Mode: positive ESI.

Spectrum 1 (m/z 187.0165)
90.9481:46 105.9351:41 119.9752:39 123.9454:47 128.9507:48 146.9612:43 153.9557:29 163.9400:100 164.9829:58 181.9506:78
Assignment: Likely inorganic or metal-containing ion. Observed at 0.5 min.

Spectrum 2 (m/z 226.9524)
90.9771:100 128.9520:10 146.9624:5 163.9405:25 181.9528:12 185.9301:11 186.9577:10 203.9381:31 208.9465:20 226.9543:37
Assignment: Likely inorganic or metal-containing ion. Observed at 0.5 min.

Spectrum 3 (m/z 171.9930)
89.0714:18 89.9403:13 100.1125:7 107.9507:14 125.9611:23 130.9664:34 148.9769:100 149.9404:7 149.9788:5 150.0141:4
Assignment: Likely inorganic or metal-containing ion. Observed at 0.5 min.

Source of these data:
Source given for the study: environmental samples
Acquired on: Q Exactive
Sample metadata: extract: 50% ethanol swab; material: surface swab; setting: roommates apartment
Title: MS Human Habitat Group 4
Tags: Room, floor, furniture, environment
